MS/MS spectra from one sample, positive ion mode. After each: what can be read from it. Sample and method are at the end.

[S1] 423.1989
167.0702 100 C9H11O3+
193.0855 18 C11H13O3+
163.0752 15 C10H11O2+
161.0595 7 C10H9O2+
405.1858 7
131.0490 6 C9H7O+
107.0491 6 C7H7O+
181.0853 5 C10H13O3+
133.0645 4 C9H9O+
137.0596 4
151.0752 3
233.1156 3
Annotation?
[M+H]+ of C22H30O8; best candidate, uncertain: 5,5'-Dimethoxysecoisolariciresinol, COc1cc(CC(CO)C(CO)Cc2cc(OC)c(O)c(OC)c2)cc(OC)c1O. Class: Dibenzylbutane lignans. (p = 0.55). RT = 3.1 min.
Candidates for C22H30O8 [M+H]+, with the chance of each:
  55% 5,5'-Dimethoxysecoisolariciresinol, COc1cc(CC(CO)C(CO)Cc2cc(OC)c(O)c(OC)c2)cc(OC)c1O
  4% COc1cc(CC(O)C(O)CC(O)CCc2cc(OC)c(O)c(OC)c2)ccc1O
  41% not listed

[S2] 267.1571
267.1562 100 C13H24NaO4+ (precursor)
209.1163 19
249.1480 12
191.1063 11
99.0440 8 C5H7O2+ (loss of C8H17NaO2)
111.0802 7 C7H11O+ (loss of C6H13NaO3)
149.0959 7 C10H13O+ (loss of C3H11NaO3)
101.0596 7 C5H9O2+ (loss of C8H15NaO2)
107.0854 6 C8H11+ (loss of C5H13NaO4)
189.1271 6 C13H17O+ (loss of H7NaO3)
109.0647 6 C7H9O+ (loss of C6H15NaO3)
167.1063 6 C10H15O2+ (loss of C3H9NaO2)
231.1378 6
97.0648 6 C6H9O+ (loss of C7H15NaO3)
93.0698 6 C7H9+ (loss of C6H15NaO4)
145.1010 5 C11H13+ (loss of C2H11NaO4)
85.0649 5 C5H9O+ (loss of C8H15NaO3)
121.1011 5 C9H13+ (loss of C4H11NaO4)
123.0803 5 C8H11O+ (loss of C5H13NaO3)
207.1380 4 C13H19O2+ (loss of H5NaO2)
119.0854 4 C9H11+ (loss of C4H13NaO4)
171.1167 4 C13H15+ (loss of H9NaO4)
163.1111 4 C11H15O+ (loss of C2H9NaO3)
81.0699 4 C6H9+ (loss of C7H15NaO4)
95.0855 4 C7H11+ (loss of C6H13NaO4)
125.0596 4 C7H9O2+ (loss of C6H15NaO2)
105.0697 4 C8H9+ (loss of C5H15NaO4)
173.0960 4
131.0852 4 C10H11+ (loss of C3H13NaO4)
135.0802 4 C9H11O+ (loss of C4H13NaO3)
147.1165 4 C11H15+ (loss of C2H9NaO4)
95.0491 4 C6H7O+ (loss of C7H17NaO3)
133.1009 4 C10H13+ (loss of C3H11NaO4)
181.1220 3 C11H17O2+ (loss of C2H7NaO2)
121.0646 3 C8H9O+ (loss of C5H15NaO3)
161.0955 3 C11H13O+ (loss of C2H11NaO3)
What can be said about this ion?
Ion formula probably C13H24NaO4+. A better scan would help confirm this. (p = 0.50). RT = 3.0 min

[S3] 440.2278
167.0701 100 C9H11O3+
193.0858 24 C11H13O3+
163.0753 17 C10H11O2+
161.0596 8 C10H9O2+
355.1539 6 C21H23O5+ (loss of CH11NO3)
181.0858 6 C10H13O3+
131.0491 6 C9H7O+
405.1897 6 C22H29O7+ (loss of H2O + NH3)
107.0491 4 C7H7O+
133.0645 4
387.1791 4
151.0756 3
233.1166 3
187.0754 3
201.0909 3
What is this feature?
[M+NH4]+ of C22H30O8; best candidate, uncertain: 5,5'-Dimethoxysecoisolariciresinol, COc1cc(CC(CO)C(CO)Cc2cc(OC)c(O)c(OC)c2)cc(OC)c1O. Class: Dibenzylbutane lignans. (p = 0.54). RT = 3.1 min.
Candidates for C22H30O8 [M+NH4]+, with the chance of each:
  54% 5,5'-Dimethoxysecoisolariciresinol, COc1cc(CC(CO)C(CO)Cc2cc(OC)c(O)c(OC)c2)cc(OC)c1O
  46% not listed

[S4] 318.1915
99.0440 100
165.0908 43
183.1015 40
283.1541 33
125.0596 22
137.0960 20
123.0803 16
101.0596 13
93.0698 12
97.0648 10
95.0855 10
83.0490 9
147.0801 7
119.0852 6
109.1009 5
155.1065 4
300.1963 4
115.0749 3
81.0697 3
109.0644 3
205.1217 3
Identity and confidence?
Precursor loses H2O + NH3 to 283.1541. Candidate ion formulas, none certain: C15H28NO6+ (97% of fragment height). If C15H28NO6+: peaks explained: 283.1541 C15H23O5+, 183.1015 C10H15O3+, 165.0908 C10H13O2+, 155.1065 C9H15O2+, 147.0801 C10H11O+, 137.0960 C9H13O+, 125.0596 C7H9O2+, 123.0803 C8H11O+, 119.0852 C9H11+, 109.1009 C8H13+, 101.0596 C5H9O2+, 99.0440 C5H7O2+, 97.0648 C6H9O+, 95.0855 C7H11+, 93.0698 C7H9+, 83.0490 C5H7O+. RT = 3.1 min

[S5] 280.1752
180.1017 100 C10H14NO2+ (loss of C2H12O4)
161.0833 33 C10H11NO+•
179.0939 26 C10H13NO2+•
108.0806 18
262.1466 18
113.0596 17 C6H9O2+ (loss of C6H17NO4)
262.1817 15
234.1489 14
227.1282 14 C12H19O4+ (loss of 2 H2O + NH3)
125.0956 14 C8H13O+ (loss of C4H13NO5)
124.0755 12
151.0986 12 C9H13NO+•
245.1384 11 C12H21O5+ (loss of H2O + NH3)
136.0756 10
150.0910 8 C9H12NO+ (loss of C3H14O5)
189.1116 8 C9H17O4+ (loss of C3H9NO2)
109.0650 7 C7H9O+ (loss of C5H17NO5)
107.0854 7 C8H11+ (loss of C4H15NO6)
81.0698 7 C6H9+ (loss of C6H17NO6)
259.8317 6
83.0853 6 C6H11+ (loss of C6H15NO6)
190.0871 6
123.0799 6 C8H11O+ (loss of C4H15NO5)
89.9806 5
97.1013 5 C7H13+ (loss of C5H13NO6)
245.2841 5
122.0677 5
Annotation?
Ion formula probably C12H26NO6+. (p = 0.84). RT = 3.0 min

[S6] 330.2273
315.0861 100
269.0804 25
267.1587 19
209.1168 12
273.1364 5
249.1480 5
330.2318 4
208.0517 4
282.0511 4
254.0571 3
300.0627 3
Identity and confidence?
Ion formula C17H32NO5+; adduct and structure open. A better scan would help confirm this. Much of the strong signal is not assigned to this ion. RT = 3.1 min

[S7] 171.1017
97.1011 100 C7H13+ (loss of C2H2O3)
83.0856 69 C6H11+ (loss of C3H4O3)
156.0934 56
143.0853 52
125.0960 46 C8H13O+ (loss of CH2O2)
107.0854 40 C8H11+ (loss of CH2O2 + H2O)
79.0544 29 C6H7+ (loss of C3H8O3)
81.0701 28 C6H9+ (loss of C3H6O3)
99.0440 28 C5H7O2+ (loss of C4H8O)
139.0393 21
111.0804 20 C7H11O+ (loss of C2H4O2)
128.0617 18
125.0597 15 C7H9O2+ (loss of C2H6O)
111.0440 15 C6H7O2+ (loss of C3H8O)
95.0490 14 C6H7O+ (loss of C3H8O2)
153.0912 13 C9H13O2+ (loss of H2O)
89.0711 12
83.0491 11 C5H7O+ (loss of C4H8O2)
129.0699 9
97.0644 9 C6H9O+ (loss of C3H6O2)
93.0698 9 C7H9+ (loss of C2H6O3)
142.1463 8
109.0649 8 C7H9O+ (loss of C2H6O2)
135.0801 7 C9H11O+ (loss of 2 H2O)
153.0546 7
85.0284 7 C4H5O2+ (loss of C5H10O)
142.0774 6
101.0955 6 C6H13O+ (loss of C3H2O2)
105.0698 5 C8H9+ (loss of CH6O3)
95.0853 5 C7H11+ (loss of C2H4O3)
81.0336 5 C5H5O+ (loss of C4H10O2)
143.1063 5 C8H15O2+ (loss of CO)
127.0755 5 C7H11O2+ (loss of C2H4O)
100.1121 5
87.0442 4 C4H7O2+ (loss of C5H8O)
141.0693 4
Identity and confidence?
C9H15O3+; most likely C9H14O3 as [M+H]+. No structure assigned. (p = 0.75). RT = 3.1 min

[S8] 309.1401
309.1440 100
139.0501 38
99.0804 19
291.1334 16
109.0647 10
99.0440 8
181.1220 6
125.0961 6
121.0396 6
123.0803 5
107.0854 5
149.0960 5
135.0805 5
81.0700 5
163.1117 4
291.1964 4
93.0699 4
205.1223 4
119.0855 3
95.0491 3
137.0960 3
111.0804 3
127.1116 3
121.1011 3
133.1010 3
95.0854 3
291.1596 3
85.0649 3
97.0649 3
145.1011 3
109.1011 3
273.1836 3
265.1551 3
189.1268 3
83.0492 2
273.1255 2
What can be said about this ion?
Small ions: 149.0960 C10H13O+, 145.1011 C11H13+, 139.0501 C6H7N2O2+, 137.0960 C9H13O+, 135.0805 C9H11O+, 127.1116 C8H15O+, 125.0961 C8H13O+, 123.0803 C8H11O+, 121.1011 C9H13+, 119.0855 C9H11+, 111.0804 C7H11O+, 109.1011 C8H13+, 109.0647 C7H9O+, 107.0854 C8H11+, 99.0804 C6H11O+, 99.0440 C5H7O2+, 97.0649 C6H9O+, 95.0854 C7H11+, 95.0491 C6H7O+, 93.0699 C7H9+, 85.0649 C5H9O+, 83.0492 C5H7O+, 81.0700 C6H9+. RT = 3.0 min

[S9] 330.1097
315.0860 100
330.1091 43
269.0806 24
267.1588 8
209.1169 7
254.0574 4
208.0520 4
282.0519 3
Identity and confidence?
Likely metal adduct ion. (p = 0.59). RT = 3.1 min

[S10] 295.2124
99.0804 100 C6H11O+ (loss of C8H20O5)
139.0500 55
181.0857 43
81.0700 39 C6H9+
85.0648 27 C5H9O+
143.1065 17 C8H15O2+ (loss of C6H16O4)
157.1222 17 C9H17O2+ (loss of C5H14O4)
295.2112 12 C14H31O6+ (precursor)
121.0395 11
103.0753 11 C5H11O2+ (loss of C9H20O4)
83.0855 10 C6H11+
97.0647 8 C6H9O+ (loss of C8H22O5)
87.0440 7 C4H7O2+
175.1331 6 C9H19O3+ (loss of C5H12O3)
93.0699 6 C7H9+
79.0543 6 C6H7+
277.1568 6
95.0854 5 C7H11+
117.0908 5 C6H13O2+ (loss of C8H18O4)
139.1115 5 C9H15O+ (loss of C5H16O5)
109.0648 5 C7H9O+ (loss of C7H22O5)
101.0597 5 C5H9O2+ (loss of C9H22O4)
177.0659 4
167.1066 4
125.0594 4
127.1117 4
83.0492 4
249.1439 3
141.0907 3
99.0441 3
123.0805 3
219.1590 3
129.0908 3
155.1066 3
125.0962 3
What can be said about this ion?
Ion formula probably C14H31O6+. A better scan would help confirm this. (p = 0.65). RT = 3.1 min

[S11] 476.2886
103.0753 100 C5H11O2+
147.0471 35 C6H11O2S+
147.1015 27 C7H15O3+
191.0732 17 C8H15O3S+
95.0159 15 C2H7O2S+
235.0993 8 C10H19O4S+
135.0471 7 C5H11O2S+
179.0733 6 C7H15O3S+
121.0314 5 C4H9O2S+
109.0314 5 C3H9O2S+
441.2525 5 C20H41O8S+ (loss of H2O + NH3)
77.0055 4 C2H5OS+
89.0597 4 C4H9O2+
165.0575 4 C6H13O3S+
145.0679 4
What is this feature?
Ion formula probably C20H46NO9S+. (p = 0.69). RT = 3.1 min

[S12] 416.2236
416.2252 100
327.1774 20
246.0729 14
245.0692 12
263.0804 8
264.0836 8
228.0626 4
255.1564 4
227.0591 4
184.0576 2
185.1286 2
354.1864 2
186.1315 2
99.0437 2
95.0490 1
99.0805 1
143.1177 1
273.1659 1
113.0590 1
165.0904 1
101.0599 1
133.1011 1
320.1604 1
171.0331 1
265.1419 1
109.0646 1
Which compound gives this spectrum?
Small ions: 143.1177 C7H15N2O+, 99.0805 C6H11O+, 99.0437 C5H7O2+, 95.0490 C6H7O+. RT = 3.1 min

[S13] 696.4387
89.0597 100 C4H9O2+ (*CCOCCO)
133.0857 49 C6H13O3+ (*CCOCCOCCO)
87.0440 18 C4H7O2+
177.1119 10 C8H17O4+ (*CCOCCOCCOCCO)
679.4084 5 C30H63O16+ (loss of NH3)
131.0703 4 C6H11O3+
What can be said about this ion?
Likely HO-PEG15-OH, OCCOCCOCCOCCOCCOCCOCCOCCOCCOCCOCCOCCOCCOCCOCCO (C30H62O16, [M+NH4]+). Class: Organooxygen compounds. (p = 0.89). RT = 3.1 min.
Candidates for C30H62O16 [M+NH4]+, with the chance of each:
  89% HO-PEG15-OH, OCCOCCOCCOCCOCCOCCOCCOCCOCCOCCOCCOCCOCCOCCOCCO
  11% not listed

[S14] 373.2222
135.1167 100 C10H15+
109.1012 94 C8H13+
193.1584 65 C13H21O+ (loss of C6H12O6)
175.1479 62 C13H19+ (loss of C6H14O7)
211.1688 62 C13H23O2+ (loss of C6H10O5)
119.0856 32 C9H11+
133.1011 30 C10H13+
95.0853 20 C7H11+
137.0959 17 C9H13O+
123.0803 16 C8H11O+
107.0853 16 C8H11+
121.1010 16 C9H13+
149.1324 10 C11H17+
81.0699 9 C6H9+
89.0596 9 C4H9O2+
109.0650 9 C7H9O+
151.1478 9 C11H19+
83.0492 8 C5H7O+
181.0505 8
93.0699 8 C7H9+
151.1119 7 C10H15O+
167.0700 6 C9H11O3+
99.0806 6 C6H11O+
301.1602 5
99.0440 5 C5H7O2+
79.0541 5 C6H7+
153.1277 5 C10H17O+
105.0703 4 C8H9+
165.1631 4 C12H21+
163.0745 4 C10H11O2+
236.1784 4
113.0961 4
195.9803 4
143.0233 4
Identity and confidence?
C19H33O7+; most likely C19H32O7 as [M+H]+. No structure assigned. Class: Fatty Acyls. (p = 0.96). RT = 3.1 min.
Candidates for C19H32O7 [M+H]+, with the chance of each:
  12% CC1=CC(=O)CC(C)(C)C1CCC(C)OC1OC(CO)C(O)C(O)C1O
  88% not listed

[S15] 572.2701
167.0701 100 C9H11O3+
193.0857 24 C11H13O3+
163.0752 18 C10H11O2+
405.1904 14 C22H29O7+ (loss of C5H13NO5)
355.1537 9
181.0857 9 C10H13O3+
161.0595 8 C10H9O2+
387.1802 6
131.0489 5 C9H7O+
233.1173 5 C14H17O3+
151.0753 4
179.0699 4
237.1119 4
323.1277 3
107.0491 3
187.0751 3
133.0647 3
177.0908 3
201.0908 3
Which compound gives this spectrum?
Tentatively Ssioriside, COc1cc(CC(CO)C(COC2OCC(O)C(O)C2O)Cc2cc(OC)c(O)c(OC)c2)cc(OC)c1O or a related isomer (C27H38O12, [M+NH4]+). Class: Lignan glycosides. (p = 0.69). RT = 3.0 min.
Candidates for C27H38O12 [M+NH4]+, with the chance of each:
  69% Ssioriside, COc1cc(CC(CO)C(COC2OCC(O)C(O)C2O)Cc2cc(OC)c(O)c(OC)c2)cc(OC)c1O
  31% not listed

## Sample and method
Study organism: Homo sapiens
Instrument: Q Exactive
Study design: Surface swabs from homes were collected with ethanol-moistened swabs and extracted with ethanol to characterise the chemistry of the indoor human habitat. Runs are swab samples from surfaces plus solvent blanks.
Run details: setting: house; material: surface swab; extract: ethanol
Dataset: Homechem LCMS data
MassIVE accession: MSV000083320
